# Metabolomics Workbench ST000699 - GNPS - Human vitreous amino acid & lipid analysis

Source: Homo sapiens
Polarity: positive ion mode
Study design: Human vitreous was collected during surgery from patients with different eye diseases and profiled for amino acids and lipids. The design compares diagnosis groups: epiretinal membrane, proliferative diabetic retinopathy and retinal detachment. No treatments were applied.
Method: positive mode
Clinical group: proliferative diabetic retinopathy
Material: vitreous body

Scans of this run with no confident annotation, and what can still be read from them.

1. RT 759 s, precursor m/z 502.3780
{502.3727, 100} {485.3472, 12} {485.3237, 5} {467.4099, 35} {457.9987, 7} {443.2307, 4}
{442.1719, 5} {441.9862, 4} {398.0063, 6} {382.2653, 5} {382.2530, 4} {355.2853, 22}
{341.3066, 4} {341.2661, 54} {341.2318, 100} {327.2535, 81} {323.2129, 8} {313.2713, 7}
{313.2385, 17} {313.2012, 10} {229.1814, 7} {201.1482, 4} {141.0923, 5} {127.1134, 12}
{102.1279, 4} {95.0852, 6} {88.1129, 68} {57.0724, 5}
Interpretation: Small ions: 95.0852 C7H11+, 88.1129 C5H14N+.

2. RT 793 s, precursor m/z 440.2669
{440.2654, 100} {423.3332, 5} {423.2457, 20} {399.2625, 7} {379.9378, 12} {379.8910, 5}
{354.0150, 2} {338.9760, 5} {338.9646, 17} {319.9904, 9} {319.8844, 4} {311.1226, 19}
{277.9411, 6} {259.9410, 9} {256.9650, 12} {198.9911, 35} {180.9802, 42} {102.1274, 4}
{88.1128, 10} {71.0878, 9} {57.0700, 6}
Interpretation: Small ions: 102.1274 C6H16N+, 88.1128 C5H14N+, 57.0700 C4H9+.

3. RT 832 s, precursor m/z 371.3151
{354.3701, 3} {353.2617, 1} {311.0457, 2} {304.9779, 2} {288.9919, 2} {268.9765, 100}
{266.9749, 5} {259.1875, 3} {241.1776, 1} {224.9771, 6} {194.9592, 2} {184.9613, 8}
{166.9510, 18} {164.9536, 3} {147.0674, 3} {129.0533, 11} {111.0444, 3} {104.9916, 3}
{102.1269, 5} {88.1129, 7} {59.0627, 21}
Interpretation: Small ions: 102.1269 C6H16N+, 88.1129 C5H14N+.

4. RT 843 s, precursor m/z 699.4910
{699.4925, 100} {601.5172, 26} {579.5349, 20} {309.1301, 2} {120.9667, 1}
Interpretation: Tentatively the lipid PA 34:0 (C37H73O8P, [M+Na]+).
Annotated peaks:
699.4925: precursor
601.5172: C37H70NaO4+ (H3PO4 lost)
579.5349: C35H72NaO4+

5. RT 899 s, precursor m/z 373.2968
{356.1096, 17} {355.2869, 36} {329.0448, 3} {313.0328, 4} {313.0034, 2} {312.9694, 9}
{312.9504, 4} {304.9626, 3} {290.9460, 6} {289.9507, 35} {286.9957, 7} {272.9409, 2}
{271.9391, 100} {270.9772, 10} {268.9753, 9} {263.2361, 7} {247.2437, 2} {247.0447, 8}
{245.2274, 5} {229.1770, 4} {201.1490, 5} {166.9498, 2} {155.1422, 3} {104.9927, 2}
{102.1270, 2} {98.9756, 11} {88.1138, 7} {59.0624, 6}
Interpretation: Ion formula probably C21H41O5+. Much of the strong signal is not assigned to this ion.

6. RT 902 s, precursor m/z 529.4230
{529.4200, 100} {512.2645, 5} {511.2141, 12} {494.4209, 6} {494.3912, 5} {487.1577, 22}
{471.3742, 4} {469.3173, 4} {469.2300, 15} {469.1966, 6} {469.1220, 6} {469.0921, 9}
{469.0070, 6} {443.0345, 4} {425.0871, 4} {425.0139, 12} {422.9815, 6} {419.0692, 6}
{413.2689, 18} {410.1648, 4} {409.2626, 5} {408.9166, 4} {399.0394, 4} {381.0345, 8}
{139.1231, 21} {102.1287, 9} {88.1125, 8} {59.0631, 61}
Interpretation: Small ions: 139.1231 C8H15N2+, 102.1287 C6H16N+, 88.1125 C5H14N+.

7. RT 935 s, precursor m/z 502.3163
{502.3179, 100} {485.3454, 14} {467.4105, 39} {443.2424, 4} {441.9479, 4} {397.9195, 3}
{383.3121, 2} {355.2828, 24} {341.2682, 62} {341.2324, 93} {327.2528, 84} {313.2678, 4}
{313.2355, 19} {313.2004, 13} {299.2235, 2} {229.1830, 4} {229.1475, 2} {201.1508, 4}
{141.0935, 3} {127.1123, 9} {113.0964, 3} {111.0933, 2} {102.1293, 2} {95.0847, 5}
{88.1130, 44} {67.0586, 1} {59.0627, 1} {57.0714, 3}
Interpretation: Formula candidates: C29H44NO6+, score 0.58. Assuming C29H44NO6+: assigned ions: 443.2424 C26H35O6+, 355.2828 C21H39O4+, 341.2682 C20H37O4+, 341.2324 C19H33O5+, 327.2528 C19H35O4+, 313.2355 C18H33O4+, 313.2004 C17H29O5+, 127.1123 C8H15O+, 95.0847 C7H11+.

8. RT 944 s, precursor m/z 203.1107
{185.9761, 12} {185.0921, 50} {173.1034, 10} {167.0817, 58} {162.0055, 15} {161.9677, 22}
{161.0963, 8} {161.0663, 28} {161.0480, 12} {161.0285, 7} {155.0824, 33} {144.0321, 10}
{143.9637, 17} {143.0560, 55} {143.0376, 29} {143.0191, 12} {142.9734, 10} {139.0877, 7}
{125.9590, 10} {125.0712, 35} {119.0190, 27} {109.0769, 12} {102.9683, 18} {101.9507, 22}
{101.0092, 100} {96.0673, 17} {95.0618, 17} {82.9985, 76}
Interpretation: No confident match or formula.

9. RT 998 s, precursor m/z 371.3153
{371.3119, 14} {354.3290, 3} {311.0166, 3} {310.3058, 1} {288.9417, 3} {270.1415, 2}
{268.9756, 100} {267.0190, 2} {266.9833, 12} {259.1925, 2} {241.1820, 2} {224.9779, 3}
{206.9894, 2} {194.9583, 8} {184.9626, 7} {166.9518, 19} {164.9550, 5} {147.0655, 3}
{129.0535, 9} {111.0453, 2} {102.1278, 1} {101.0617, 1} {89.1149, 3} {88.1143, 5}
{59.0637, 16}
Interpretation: Ion formula probably C22H43O4+. The call may need more than this one scan. Much of the strong signal is not assigned to this ion.

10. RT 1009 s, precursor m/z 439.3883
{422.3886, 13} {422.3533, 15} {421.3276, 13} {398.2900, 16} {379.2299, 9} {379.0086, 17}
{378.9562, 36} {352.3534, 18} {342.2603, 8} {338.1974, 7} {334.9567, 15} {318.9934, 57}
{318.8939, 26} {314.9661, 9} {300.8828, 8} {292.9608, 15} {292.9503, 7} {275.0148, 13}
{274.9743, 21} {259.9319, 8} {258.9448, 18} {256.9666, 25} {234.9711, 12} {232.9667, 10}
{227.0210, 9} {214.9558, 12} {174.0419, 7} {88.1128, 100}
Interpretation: Small ions: 88.1128 C5H14N+.

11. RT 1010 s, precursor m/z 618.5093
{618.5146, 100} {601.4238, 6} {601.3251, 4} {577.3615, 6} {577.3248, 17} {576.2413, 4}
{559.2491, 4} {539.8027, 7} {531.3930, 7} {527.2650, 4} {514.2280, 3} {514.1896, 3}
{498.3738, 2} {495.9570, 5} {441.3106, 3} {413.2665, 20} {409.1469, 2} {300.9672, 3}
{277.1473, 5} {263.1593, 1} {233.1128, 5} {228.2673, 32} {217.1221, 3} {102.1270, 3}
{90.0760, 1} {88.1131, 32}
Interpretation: Small ions: 102.1270 C6H16N+, 88.1131 C5H14N+.

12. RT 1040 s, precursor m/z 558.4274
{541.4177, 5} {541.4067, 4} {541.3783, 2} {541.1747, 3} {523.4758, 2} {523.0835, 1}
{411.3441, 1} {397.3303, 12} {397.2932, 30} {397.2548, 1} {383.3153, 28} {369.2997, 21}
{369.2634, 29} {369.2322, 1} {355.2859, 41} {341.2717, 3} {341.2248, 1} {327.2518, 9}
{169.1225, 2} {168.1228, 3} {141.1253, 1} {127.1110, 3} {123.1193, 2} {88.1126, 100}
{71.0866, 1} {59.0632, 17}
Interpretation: Formula candidates: C31H61NO5P+, score 0.32. Small ions: 88.1126 C5H14N+.

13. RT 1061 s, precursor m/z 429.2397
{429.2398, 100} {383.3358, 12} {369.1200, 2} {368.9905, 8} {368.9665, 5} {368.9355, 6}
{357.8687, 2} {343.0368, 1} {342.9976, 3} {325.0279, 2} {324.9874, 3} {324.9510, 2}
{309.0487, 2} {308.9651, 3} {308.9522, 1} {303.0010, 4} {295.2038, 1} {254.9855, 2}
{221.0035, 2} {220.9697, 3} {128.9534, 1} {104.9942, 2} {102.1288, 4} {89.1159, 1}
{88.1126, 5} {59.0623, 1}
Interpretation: Small ions: 102.1288 C6H16N+, 88.1126 C5H14N+.

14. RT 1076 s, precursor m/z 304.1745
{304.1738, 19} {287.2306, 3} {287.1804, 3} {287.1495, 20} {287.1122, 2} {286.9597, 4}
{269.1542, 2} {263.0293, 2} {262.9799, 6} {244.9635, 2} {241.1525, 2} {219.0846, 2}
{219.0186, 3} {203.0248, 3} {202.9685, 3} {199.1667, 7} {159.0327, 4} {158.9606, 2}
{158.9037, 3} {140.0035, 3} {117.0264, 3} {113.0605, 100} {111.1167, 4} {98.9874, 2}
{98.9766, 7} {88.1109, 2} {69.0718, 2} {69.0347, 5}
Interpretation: Ion formula probably C14H26NO6+. The call may need more than this one scan.
Candidates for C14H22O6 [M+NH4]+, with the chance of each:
0.33 C=C(C)C(=O)OCCOCCOCCOC(=O)C(=C)C
0.67 other
Annotated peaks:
304.1738: precursor
287.1495: C14H23O6+ (NH3 lost)
113.0605: C6H9O2+
111.1167: C8H15+
69.0347: C4H5O+

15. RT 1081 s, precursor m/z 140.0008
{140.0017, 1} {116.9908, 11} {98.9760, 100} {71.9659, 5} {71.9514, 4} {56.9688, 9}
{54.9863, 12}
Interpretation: Reads as inorganic or metal-containing ion.

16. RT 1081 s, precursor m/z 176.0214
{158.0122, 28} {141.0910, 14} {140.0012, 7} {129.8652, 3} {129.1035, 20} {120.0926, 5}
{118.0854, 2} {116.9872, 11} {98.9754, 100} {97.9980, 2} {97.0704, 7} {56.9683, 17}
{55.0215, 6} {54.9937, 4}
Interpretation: Likely calcium adduct ion: CaC4H10NO4+.

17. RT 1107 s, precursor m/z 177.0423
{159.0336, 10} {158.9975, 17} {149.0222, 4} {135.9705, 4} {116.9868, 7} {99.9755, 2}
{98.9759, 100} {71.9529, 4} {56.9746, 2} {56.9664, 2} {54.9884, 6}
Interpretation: Reads as metal adduct ion.

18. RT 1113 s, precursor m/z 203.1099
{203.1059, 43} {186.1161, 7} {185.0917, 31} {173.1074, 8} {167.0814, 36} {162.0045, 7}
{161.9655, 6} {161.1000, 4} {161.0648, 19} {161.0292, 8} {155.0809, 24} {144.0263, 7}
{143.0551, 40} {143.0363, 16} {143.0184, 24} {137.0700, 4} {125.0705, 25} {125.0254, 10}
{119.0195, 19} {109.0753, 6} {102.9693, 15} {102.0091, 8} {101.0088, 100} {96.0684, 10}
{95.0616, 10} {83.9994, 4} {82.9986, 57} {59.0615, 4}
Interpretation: No confident match or formula.
